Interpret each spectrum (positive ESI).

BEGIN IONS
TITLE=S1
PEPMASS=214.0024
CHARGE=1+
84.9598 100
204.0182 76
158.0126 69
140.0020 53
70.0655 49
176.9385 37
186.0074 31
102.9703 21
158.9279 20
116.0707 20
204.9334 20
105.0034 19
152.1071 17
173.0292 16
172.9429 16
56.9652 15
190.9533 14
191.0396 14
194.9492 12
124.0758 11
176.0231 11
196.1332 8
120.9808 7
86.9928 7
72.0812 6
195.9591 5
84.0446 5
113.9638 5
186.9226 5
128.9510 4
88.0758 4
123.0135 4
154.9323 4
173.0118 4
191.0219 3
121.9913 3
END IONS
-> Likely inorganic or metal-containing ion. A better scan would help confirm this. Eluted at 0.4 min.

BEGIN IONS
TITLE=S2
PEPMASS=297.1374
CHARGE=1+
123.0792 100 C6H9N3+•
297.1374 93 C13H21N4O2S+ precursor
124.0872 63 C6H10N3+
238.1011 49 C11H16N3OS+
122.0713 37 C6H8N3+
152.0569 33
144.0479 29 C6H10NOS+
136.0620 18
232.9275 18
250.9386 12
175.0665 12
181.1083 12 C8H13N4O+
154.0434 9 C6H8N3S+
198.0256 9
280.1116 9 C13H18N3O2S+
81.0449 9 C4H5N2+
84.9599 7
274.9052 6
176.0738 5 C7H14NO2S+
217.0558 5
239.1038 5
204.9325 4
176.9380 4
137.0457 4
174.0587 4
118.0685 3
160.0430 3
205.1216 3
214.9171 3
70.0654 3
206.9662 3
END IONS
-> Best ion formula, uncertain: C13H21N4O2S+. Eluted at 0.4 min.

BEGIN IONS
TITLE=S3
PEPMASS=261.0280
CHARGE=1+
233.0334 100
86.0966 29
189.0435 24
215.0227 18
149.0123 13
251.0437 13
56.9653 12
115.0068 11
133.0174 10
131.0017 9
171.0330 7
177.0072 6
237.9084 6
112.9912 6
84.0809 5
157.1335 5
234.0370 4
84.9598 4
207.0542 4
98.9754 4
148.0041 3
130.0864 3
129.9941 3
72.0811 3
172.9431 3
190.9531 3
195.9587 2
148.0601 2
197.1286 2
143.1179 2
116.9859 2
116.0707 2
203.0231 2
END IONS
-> Likely metal adduct ion. Eluted at 0.5 min.

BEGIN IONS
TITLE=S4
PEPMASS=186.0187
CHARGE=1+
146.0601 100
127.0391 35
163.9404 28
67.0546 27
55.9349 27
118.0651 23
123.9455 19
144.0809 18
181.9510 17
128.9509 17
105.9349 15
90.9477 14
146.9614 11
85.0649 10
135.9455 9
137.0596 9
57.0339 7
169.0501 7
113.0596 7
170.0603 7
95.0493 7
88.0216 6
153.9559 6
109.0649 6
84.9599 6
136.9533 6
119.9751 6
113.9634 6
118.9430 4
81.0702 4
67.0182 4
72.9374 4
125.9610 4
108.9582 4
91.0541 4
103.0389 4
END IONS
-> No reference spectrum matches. No formula scored well. Eluted at 0.9 min.

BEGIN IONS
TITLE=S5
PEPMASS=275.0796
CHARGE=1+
275.0800 100 C12H16KN2O3+ precursor
257.0693 31 C12H14KN2O2+
247.0852 29 C11H16KN2O2+
72.0811 26 C4H10N+
229.0750 25 C11H14KN2O+
84.9599 22
115.0869 18 C5H11N2O+
86.0965 15 C5H12N+
143.0820 14 C6H11N2O2+
232.9294 7
211.0644 7 C11H12KN2+
88.0394 7 C3H6NO2+
132.1020 7 C6H14NO2+
144.1020 7 C7H14NO2+
163.0273 5 C6H8KN2O+
185.0485 5 C9H10KN2+
159.0320 4 C7H8KN2+
163.8600 4
92.9072 4
79.9643 4
74.0605 3 C3H8NO+
END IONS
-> Best ion formula, uncertain: C12H16KN2O3+. Another ion of the same compound would help confirm this. Eluted at 1.0 min.

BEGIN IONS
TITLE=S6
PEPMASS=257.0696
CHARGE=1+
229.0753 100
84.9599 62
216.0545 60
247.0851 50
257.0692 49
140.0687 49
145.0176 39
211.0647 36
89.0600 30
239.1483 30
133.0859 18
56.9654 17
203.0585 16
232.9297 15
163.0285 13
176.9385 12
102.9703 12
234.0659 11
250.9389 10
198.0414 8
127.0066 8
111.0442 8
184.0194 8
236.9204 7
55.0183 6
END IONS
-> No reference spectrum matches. No formula scored well. Precursor loses CO to 229.0753, CH2O2 to 211.0647. Small ions: 89.0600 C4H9O2+, 55.0183 C3H3O+. Eluted at 1.1 min.

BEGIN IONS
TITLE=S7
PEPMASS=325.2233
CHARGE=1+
226.1441 100 C12H20NO3+
208.1335 68 C12H18NO2+
237.1597 48 C13H21N2O2+
97.0760 34 C5H9N2+
56.0501 34 C3H6N+
255.1709 25 C13H23N2O3+
70.0656 19 C4H8N+
182.1179 19 C10H16NO2+
85.0763 18 C4H9N2+
307.2130 18 C16H27N4O2+
252.1706 16 C13H22N3O2+
138.1026 13 C7H12N3+
278.1866 12 C15H24N3O2+
325.2198 10 C16H29N4O3+ precursor
196.1324 7 C11H18NO2+
169.1229 6 C10H17O2+
225.1611 5 C12H21N2O2+
87.0443 5 C4H7O2+
129.0546 4 C6H9O3+
227.1459 4
296.1954 4
260.9559 3
85.0287 3
90.0894 3
72.0811 3
58.0657 3
END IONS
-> Best ion formula, uncertain: C16H29N4O3+. Eluted at 1.5 min.

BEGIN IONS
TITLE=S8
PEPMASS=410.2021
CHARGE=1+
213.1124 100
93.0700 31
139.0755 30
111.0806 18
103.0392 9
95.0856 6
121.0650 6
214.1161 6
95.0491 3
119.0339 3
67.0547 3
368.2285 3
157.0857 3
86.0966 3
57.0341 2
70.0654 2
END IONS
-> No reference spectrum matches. Ranked ion formulas (unconfirmed): C17H32NO10+ 0.70. If right, neutral C17H28O10, [M+NH4]+. Under C17H32NO10+: fragment formulas: 213.1124 C11H17O4+, 139.0755 C8H11O2+, 121.0650 C8H9O+, 111.0806 C7H11O+, 103.0392 C4H7O3+, 95.0856 C7H11+, 93.0700 C7H9+. Eluted at 1.7 min.

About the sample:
Source given for the study: environmental samples
Instrument: Q Exactive
Preparation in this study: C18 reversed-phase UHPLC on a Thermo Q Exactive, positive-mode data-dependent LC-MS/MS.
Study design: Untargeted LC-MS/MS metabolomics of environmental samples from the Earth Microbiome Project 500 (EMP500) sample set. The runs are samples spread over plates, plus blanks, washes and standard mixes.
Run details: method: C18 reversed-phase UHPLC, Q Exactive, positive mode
Project: EMP 500 Metabolomics
Tags: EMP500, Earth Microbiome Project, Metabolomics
